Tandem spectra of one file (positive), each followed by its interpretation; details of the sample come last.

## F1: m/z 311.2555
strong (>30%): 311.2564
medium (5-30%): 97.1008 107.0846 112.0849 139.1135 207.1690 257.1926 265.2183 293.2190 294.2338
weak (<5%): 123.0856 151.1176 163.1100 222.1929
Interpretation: Best ion formula, uncertain: C19H35O3+. This scan alone may not settle the call. It comes off at 7.1 min.

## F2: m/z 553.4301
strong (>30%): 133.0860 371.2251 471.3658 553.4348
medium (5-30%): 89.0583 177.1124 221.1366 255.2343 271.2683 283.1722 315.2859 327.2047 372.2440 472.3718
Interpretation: Best ion formula, uncertain: C29H61O9+. It comes off at 7.0 min.
Annotated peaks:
- 553.4348 C29H61O9+ precursor
- 471.3658 C27H51O6+ (loss of C2H10O3)
- 371.2251 C16H35O9+
- 221.1366 C10H21O5+
- 177.1124 C8H17O4+
- 133.0860 C6H13O3+
- 89.0583 C4H9O2+

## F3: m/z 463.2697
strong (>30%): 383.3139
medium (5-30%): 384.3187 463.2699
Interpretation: Likely 2-[2-(2-pentadecoxyethoxy)ethoxy]ethyl hydrogen sulfate, CCCCCCCCCCCCCCCOCCOCCOCCOS(=O)(=O)O or a close isomer (C21H44O7S, [M+Na]+). Likely class: Organic sulfuric acids and derivatives. It comes off at 7.1 min.
Chance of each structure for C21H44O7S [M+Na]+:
- 2-[2-(2-pentadecoxyethoxy)ethoxy]ethyl hydrogen sulfate, CCCCCCCCCCCCCCCOCCOCCOCCOS(=O)(=O)O, p=0.71
- none of these, p=0.29
Annotated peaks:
- 463.2699 C21H44NaO7S+ precursor
- 383.3139 C21H44NaO4+ (loss of SO3)

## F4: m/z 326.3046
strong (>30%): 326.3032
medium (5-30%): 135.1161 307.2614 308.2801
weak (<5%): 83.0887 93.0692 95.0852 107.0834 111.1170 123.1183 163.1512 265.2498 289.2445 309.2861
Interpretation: Best ion formula, uncertain: C20H40NO2+. It comes off at 7.0 min.

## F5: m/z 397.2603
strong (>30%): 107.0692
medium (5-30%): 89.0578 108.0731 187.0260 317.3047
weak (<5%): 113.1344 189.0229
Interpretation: Tentatively 2-(2-pentadecoxyethoxy)ethyl hydrogen sulfate, CCCCCCCCCCCCCCCOCCOCCOS(=O)(=O)O or a related isomer (C19H40O6S, [M+H]+). It comes off at 6.9 min.
Chance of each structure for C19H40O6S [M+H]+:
- 2-(2-pentadecoxyethoxy)ethyl hydrogen sulfate, CCCCCCCCCCCCCCCOCCOCCOS(=O)(=O)O, p=0.61
- none of these, p=0.39
Annotated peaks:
- 317.3047 C19H41O3+ (loss of SO3)
- 187.0260 C4H11O6S+
- 107.0692 C4H11O3+

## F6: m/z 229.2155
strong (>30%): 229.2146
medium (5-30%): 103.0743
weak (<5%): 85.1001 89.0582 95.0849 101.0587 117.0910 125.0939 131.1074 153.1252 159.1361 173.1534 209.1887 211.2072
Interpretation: Probably FA 14:0, C14H28O2, as [M+H]+. It comes off at 7.0 min.
Annotated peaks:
- 229.2146 C14H29O2+ precursor
- 173.1534 C10H21O2+ (loss of C4H8)
- 131.1074 C7H15O2+ (loss of C7H14)
- 117.0910 C6H13O2+
- 103.0743 C5H11O2+
- 101.0587 C5H9O2+
- 95.0849 C7H11+
- 85.1001 C6H13+

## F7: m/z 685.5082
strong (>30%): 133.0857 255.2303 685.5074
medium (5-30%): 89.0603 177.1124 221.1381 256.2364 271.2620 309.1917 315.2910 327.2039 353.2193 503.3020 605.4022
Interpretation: C35H73O12+; most likely C35H72O12 as [M+H]+. No structure assigned. Likely class: Organooxygen compounds. It comes off at 6.9 min.
Chance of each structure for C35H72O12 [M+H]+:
- CCCCCCCCCCCCCOCCOCCOCCOCCOCCOCCOCCOCCOCCOCCOCCO, p=0.32
- none of these, p=0.68
Annotated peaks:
- 685.5074 C35H73O12+ precursor
- 503.3020 C22H47O12+
- 353.2193 C16H33O8+
- 315.2910 C19H39O3+
- 309.1917 C14H29O7+
- 271.2620 C17H35O2+
- 255.2303 C16H31O2+
- 221.1381 C10H21O5+
- 177.1124 C8H17O4+
- 133.0857 C6H13O3+
- 89.0603 C4H9O2+

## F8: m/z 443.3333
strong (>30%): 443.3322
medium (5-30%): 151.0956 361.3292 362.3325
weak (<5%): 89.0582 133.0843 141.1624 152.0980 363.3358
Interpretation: C23H48NaO6+; most likely C23H48O6 as [M+Na]+. No structure assigned. Another ion of the same compound would help confirm this. It comes off at 7.1 min.
Annotated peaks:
- 443.3322 C23H48NaO6+ precursor
- 361.3292 C21H45O4+ (loss of C2H3NaO2)
- 151.0956 C6H15O4+

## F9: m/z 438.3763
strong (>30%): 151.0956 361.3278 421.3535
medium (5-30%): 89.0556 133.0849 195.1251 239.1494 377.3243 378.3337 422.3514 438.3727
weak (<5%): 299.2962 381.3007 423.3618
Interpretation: Best ion formula, uncertain: C23H52NO6+. Another ion of the same compound would help confirm this. It comes off at 7.1 min.
Annotated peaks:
- 421.3535 C23H49O6+ (loss of NH3)
- 377.3243 C21H45O5+ (loss of C2H7NO)
- 361.3278 C21H45O4+ (loss of C2H7NO2)
- 239.1494 C10H23O6+
- 151.0956 C6H15O4+

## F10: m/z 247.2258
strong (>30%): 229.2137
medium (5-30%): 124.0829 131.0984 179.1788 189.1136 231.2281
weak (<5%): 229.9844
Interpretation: Best ion formula, uncertain: C14H31O3+. This scan alone may not settle the call. It comes off at 7.0 min.

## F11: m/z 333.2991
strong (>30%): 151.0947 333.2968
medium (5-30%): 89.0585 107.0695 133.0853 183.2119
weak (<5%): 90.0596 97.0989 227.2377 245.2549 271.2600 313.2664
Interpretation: The ion is C19H41O4+. This scan alone may not settle the call. Much of the strong signal is not assigned to this ion. It comes off at 7.1 min.

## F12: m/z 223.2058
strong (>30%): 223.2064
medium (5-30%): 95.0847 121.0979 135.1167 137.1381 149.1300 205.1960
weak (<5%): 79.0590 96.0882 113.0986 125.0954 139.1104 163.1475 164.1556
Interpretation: The ion is C15H27O+. This scan alone may not settle the call. It comes off at 6.9 min.
Annotated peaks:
- 223.2064 C15H27O+ precursor
- 205.1960 C15H25+ (loss of H2O)
- 163.1475 C12H19+ (loss of C3H8O)
- 139.1104 C9H15O+ (loss of C6H12)
- 135.1167 C10H15+ (loss of C5H12O)
- 125.0954 C8H13O+ (loss of C7H14)
- 95.0847 C7H11+

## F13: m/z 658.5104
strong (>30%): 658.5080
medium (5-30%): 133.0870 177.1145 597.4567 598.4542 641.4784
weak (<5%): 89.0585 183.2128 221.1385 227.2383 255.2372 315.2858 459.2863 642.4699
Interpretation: Best ion formula, uncertain: C33H72NO11+. It comes off at 7.0 min.
Annotated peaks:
- 658.5080 C33H72NO11+ precursor
- 641.4784 C33H69O11+ (loss of NH3)
- 598.4542 C30H64NO10+ (loss of C3H8O)
- 597.4567 C31H65O10+ (loss of C2H7NO)
- 227.2383 C15H31O+
- 221.1385 C10H21O5+
- 133.0870 C6H13O3+
- 89.0585 C4H9O2+

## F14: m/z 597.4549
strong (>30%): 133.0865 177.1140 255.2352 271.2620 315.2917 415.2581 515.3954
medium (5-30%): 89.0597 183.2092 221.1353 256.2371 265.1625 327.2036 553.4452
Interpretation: Best ion formula, uncertain: C31H65O10+. This scan alone may not settle the call. It comes off at 7.0 min.

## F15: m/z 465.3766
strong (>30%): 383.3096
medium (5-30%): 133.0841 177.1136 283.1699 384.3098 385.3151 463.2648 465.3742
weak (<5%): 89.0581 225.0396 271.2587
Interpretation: Best ion formula, uncertain: C25H53O7+. This scan alone may not settle the call. Much of the strong signal is not assigned to this ion. It comes off at 7.1 min.

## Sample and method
Organism or sample type: Homo sapiens
Mass spectrometer: maXis
Preparation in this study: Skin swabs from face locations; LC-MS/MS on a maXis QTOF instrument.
Time: day 14, 24 hours after use
Treatment: Colgate facial cleanser
Material: facial skin swab
Title: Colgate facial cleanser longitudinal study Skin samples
